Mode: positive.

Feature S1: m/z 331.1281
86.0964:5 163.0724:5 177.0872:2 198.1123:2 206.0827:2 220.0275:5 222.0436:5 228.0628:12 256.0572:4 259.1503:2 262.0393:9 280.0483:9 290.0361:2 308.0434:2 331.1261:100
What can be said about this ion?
Best ion formula, uncertain: C15H20N2NaO5+. Another ion of the same compound would help confirm this. RT 166 s.

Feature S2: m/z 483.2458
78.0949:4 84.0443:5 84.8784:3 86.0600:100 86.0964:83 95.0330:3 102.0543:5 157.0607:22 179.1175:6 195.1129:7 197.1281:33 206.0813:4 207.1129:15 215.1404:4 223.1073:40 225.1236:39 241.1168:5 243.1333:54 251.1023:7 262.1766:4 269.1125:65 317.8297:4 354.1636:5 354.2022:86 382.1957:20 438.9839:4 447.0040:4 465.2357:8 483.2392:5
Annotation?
Ranked ion formulas (unconfirmed): C22H35N4O8+ (95% of fragment height). Neutral losses: C5H7NO3 to 354.2022. Small ions: 157.0607 C6H9N2O3+, 86.0964 C5H12N+, 86.0600 C4H8NO+, 84.0443 C4H6NO+. Commonly read as 86.0964 (leucine or isoleucine immonium), though other structures fit. RT 168 s.

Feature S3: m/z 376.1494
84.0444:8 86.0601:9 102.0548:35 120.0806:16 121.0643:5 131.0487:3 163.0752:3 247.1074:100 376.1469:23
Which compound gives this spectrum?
Ranked ion formulas (unconfirmed): C14H28NNaO7P+ (94% of fragment height); C18H22N3O6+ (94% of fragment height). Top candidate: [M+Na]+ of C14H28NO7P. If C14H28NNaO7P+: fragment formulas: 247.1074 C9H21NaO4P+, 102.0548 C4H8NO2+. Neutral losses: C5H7NO3 to 247.1074. RT 168 s.

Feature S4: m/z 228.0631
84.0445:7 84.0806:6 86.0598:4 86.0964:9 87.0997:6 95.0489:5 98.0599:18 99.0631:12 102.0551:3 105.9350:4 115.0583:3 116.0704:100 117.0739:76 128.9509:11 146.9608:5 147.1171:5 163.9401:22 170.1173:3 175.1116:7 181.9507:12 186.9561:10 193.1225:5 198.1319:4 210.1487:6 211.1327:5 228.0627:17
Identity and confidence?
Best ion formula, uncertain: C6H15NO6P+. RT 168 s.

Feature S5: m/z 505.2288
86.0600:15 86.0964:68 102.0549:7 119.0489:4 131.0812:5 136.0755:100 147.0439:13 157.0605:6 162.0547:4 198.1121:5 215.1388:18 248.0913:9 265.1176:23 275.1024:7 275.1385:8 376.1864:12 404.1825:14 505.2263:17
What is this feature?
Ranked ion formulas (unconfirmed): C24H33N4O8+ (100% of fragment height). Neutral losses: C5H7NO3 to 376.1864. Small ions: 157.0605 C6H9N2O3+, 136.0755 C8H10NO+, 102.0549 C4H8NO2+, 86.0964 C5H12N+, 86.0600 C4H8NO+. Commonly read as 136.0755 (tyrosine immonium), 86.0964 (leucine or isoleucine immonium), though other structures fit. RT 169 s.

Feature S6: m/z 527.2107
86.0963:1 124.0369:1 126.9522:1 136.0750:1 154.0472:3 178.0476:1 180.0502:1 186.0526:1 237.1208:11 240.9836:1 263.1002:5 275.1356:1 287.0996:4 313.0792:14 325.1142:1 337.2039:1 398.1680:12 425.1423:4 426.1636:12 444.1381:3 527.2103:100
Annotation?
Neutral losses: C5H7NO3 to 398.1680. Small ions: 86.0963 C5H12N+. RT 169 s.

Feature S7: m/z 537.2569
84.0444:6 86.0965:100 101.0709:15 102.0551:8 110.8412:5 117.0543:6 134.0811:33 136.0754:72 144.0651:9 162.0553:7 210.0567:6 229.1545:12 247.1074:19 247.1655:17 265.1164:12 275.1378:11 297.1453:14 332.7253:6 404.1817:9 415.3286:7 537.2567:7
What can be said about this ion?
Small ions: 144.0651 C6H10NO3+, 136.0754 C8H10NO+, 134.0811 C5H12NO3+, 101.0709 C4H9N2O+, 86.0965 C5H12N+. Commonly read as 136.0754 (tyrosine immonium), 86.0965 (leucine or isoleucine immonium), though other structures fit. RT 169 s.

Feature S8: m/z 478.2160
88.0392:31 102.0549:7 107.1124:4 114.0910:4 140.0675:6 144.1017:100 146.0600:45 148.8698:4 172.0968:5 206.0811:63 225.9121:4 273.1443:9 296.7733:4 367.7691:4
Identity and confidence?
Ranked ion formulas (unconfirmed): C21H33N3NaO8+ (81% of fragment height). Small ions: 144.1017 C7H14NO2+, 102.0549 C4H8NO2+, 88.0392 C3H6NO2+. RT 169 s.

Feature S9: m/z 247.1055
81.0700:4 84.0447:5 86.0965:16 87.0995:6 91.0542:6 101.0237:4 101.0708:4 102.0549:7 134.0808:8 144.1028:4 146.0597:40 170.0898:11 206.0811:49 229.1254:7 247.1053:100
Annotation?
Small ions: 102.0549 C4H8NO2+, 101.0708 C4H9N2O+, 91.0542 C7H7+, 86.0965 C5H12N+, 84.0447 C4H6NO+. Commonly read as 86.0965 (leucine or isoleucine immonium), though other structures fit. RT 170 s.

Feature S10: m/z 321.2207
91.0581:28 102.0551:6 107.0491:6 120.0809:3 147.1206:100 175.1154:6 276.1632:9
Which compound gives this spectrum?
Ranked ion formulas (unconfirmed): C15H33N2O3S+ (89% of fragment height). Small ions: 107.0491 C7H7O+, 102.0551 C4H8NO2+. RT 170 s.

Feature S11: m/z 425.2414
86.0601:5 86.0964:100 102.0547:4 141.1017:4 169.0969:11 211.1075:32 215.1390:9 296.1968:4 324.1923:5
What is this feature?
Small ions: 169.0969 C8H13N2O2+, 86.0964 C5H12N+, 86.0601 C4H8NO+. Commonly read as 86.0964 (leucine or isoleucine immonium), though other structures fit. RT 171 s.

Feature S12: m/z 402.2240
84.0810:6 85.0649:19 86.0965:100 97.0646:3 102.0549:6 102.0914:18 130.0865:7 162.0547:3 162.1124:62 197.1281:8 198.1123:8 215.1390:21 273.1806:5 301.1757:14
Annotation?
Ranked ion formulas (unconfirmed): C18H32N3O7+ (98% of fragment height). Top candidate: [M+H]+ of C18H31N3O7. Small ions: 162.1124 C7H16NO3+, 130.0865 C6H12NO2+, 102.0914 C5H12NO+, 86.0965 C5H12N+, 85.0649 C5H9O+. Commonly read as 86.0965 (leucine or isoleucine immonium), though other structures fit. RT 171 s.

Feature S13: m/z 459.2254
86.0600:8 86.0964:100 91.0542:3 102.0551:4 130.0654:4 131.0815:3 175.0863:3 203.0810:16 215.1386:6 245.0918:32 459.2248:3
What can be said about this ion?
Small ions: 86.0964 C5H12N+, 86.0600 C4H8NO+. Commonly read as 86.0964 (leucine or isoleucine immonium), though other structures fit. RT 174 s.

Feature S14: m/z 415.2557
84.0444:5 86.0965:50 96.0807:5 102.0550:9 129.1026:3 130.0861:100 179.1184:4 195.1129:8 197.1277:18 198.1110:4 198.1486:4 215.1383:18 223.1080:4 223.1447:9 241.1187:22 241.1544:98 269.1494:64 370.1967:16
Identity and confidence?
Best ion formula, uncertain: C19H35N4O6+. Estimated probability 0.74. RT 175 s.
Ranked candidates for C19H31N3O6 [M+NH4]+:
  0.30 CCCNC(=O)C1OC1C(=O)NC(C(=O)N1CCCC1C(=O)OC)C(C)CC
  0.70 other

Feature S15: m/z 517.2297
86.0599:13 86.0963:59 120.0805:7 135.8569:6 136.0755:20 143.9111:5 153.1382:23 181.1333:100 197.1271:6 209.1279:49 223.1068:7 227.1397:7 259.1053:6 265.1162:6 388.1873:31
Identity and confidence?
Neutral losses: C5H7NO3 to 388.1873. Small ions: 153.1382 C9H17N2+, 136.0755 C8H10NO+, 120.0805 C8H10N+, 86.0963 C5H12N+, 86.0599 C4H8NO+. Commonly read as 136.0755 (tyrosine immonium), 86.0963 (leucine or isoleucine immonium), though other structures fit. RT 175 s.

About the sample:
Instrument: Q Exactive
Run type: blank
Method: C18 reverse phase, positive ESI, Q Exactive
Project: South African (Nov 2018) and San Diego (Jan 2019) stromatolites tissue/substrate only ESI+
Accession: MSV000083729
